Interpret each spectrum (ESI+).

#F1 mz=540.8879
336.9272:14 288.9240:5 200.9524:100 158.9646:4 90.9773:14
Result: Reads as inorganic or metal-containing ion. Confidence 0.80. tR 34 s.

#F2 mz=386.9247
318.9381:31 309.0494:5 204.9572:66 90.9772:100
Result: Reads as inorganic or metal-containing ion. Confidence 0.80. tR 34 s.

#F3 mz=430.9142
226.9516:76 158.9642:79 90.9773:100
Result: Probably not a sample metabolite as such: salt cluster ion, C6H6O12Na7+. Confidence 0.84. tR 34 s.

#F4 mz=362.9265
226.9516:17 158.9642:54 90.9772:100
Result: Probably not a sample metabolite as such: salt cluster ion, C5H5O10Na6+. Confidence 0.94. tR 34 s.

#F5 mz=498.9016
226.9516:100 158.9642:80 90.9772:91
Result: Probably not a sample metabolite as such: salt cluster ion, C7H3O10F6Na6+. Confidence 0.96. tR 34 s.

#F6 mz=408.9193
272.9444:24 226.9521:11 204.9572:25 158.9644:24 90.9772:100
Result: Reads as inorganic or metal-containing ion. Confidence 0.80. tR 35 s.

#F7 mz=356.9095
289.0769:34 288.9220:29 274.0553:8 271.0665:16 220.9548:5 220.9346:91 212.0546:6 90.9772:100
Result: Reads as inorganic or metal-containing ion. A better scan would help confirm this. Confidence 0.78. tR 35 s.

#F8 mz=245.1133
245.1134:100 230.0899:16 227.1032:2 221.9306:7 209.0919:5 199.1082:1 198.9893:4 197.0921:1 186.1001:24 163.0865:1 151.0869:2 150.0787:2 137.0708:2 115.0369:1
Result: [M+H]+ of C10H16N2O5, probably Palythine, COC1=C(NCC(=O)O)CC(O)(CO)CC1=N. Confidence 0.78. tR 38 s.
Candidates for C10H16N2O5 [M+H]+, with the chance of each: Palythine, COC1=C(NCC(=O)O)CC(O)(CO)CC1=N: 78%; none of these: 22%
Annotated peaks: m/z 137.0708 C7H9N2O+ (C3H8O4 lost); m/z 151.0869 C8H11N2O+ (C2H6O4 lost); m/z 163.0865 C9H11N2O+ (CH6O4 lost); m/z 197.0921 C9H13N2O3+ (CH4O2 lost); m/z 199.1082 C9H15N2O3+ (CH2O2 lost); m/z 227.1032 C10H15N2O4+ (H2O lost); m/z 230.0899 C9H14N2O5+•; m/z 245.1134 precursor

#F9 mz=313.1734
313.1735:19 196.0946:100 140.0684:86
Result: Ion formula probably C13H26N2NaO5+. Another ion of the same compound would help confirm this. Confidence 0.58. tR 38 s.
Annotated peaks: m/z 140.0684 C5H11NNaO2+ (C8H15NO3 lost); m/z 196.0946 C8H15NNaO3+ (C5H11NO2 lost); m/z 313.1735 precursor

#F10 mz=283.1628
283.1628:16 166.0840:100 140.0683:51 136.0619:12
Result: Ion formula probably C12H24N2NaO4+. A better scan would help confirm this. Confidence 0.81. tR 38 s.
Annotated peaks: m/z 136.0619 C4H10NO4+ (C8H14NNa lost); m/z 140.0683 C5H11NNaO2+ (C7H13NO2 lost); m/z 166.0840 C7H13NNaO2+ (C5H11NO2 lost); m/z 283.1628 precursor

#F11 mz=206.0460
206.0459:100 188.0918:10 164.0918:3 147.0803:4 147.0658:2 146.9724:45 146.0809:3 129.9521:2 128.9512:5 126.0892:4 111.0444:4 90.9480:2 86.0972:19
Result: [M+Na]+ of C5H13NO4S, probably choline sulfate, C[N+](C)(C)CCOS(=O)(=O)[O-]. Class: Organic sulfuric acids and derivatives. A better scan would help confirm this. Confidence 0.76. tR 39 s.
Candidates for C5H13NO4S [M+Na]+, with the chance of each: choline sulfate, C[N+](C)(C)CCOS(=O)(=O)[O-]: 76%; none of these: 24%
Annotated peaks: m/z 86.0972 C5H12N+ (HNaO4S lost); m/z 126.0892 C5H13NNaO+ (SO3 lost); m/z 146.9724 C2H4NaO4S+ (C3H9N lost); m/z 206.0459 precursor

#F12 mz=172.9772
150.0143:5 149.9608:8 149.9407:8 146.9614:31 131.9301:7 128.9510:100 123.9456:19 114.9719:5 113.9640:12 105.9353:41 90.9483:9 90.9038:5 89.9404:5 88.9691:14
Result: Reads as inorganic or metal-containing ion. Confidence 0.80. tR 40 s.

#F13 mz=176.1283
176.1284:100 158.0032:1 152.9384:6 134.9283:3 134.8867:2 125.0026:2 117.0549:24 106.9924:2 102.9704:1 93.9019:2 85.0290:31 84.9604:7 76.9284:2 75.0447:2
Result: Composition C8H18NO3+; not identified further. A better scan would help confirm this. Confidence 0.97. tR 44 s.
Annotated peaks: m/z 75.0447 C3H7O2+ (C5H11NO lost); m/z 85.0290 C4H5O2+ (C4H13NO lost); m/z 117.0549 C5H9O3+ (C3H9N lost); m/z 176.1284 precursor

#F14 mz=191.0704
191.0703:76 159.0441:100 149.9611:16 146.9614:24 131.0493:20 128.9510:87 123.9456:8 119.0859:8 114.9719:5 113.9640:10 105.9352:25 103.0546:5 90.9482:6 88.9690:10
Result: Composition C11H11O3+; not identified further. tR 46 s.

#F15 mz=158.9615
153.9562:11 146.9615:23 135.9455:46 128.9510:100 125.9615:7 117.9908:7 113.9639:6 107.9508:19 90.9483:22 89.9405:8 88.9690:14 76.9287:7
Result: Reads as inorganic or metal-containing ion. Confidence 0.80. tR 46 s.

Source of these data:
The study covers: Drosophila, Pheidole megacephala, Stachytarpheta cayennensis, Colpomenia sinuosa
MS platform: Q Exactive
Material: insect
Method: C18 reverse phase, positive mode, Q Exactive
Latitude and longitude as deposited: 21.64 N, 158.07 W
Extract: methanol-water (4:1)
Data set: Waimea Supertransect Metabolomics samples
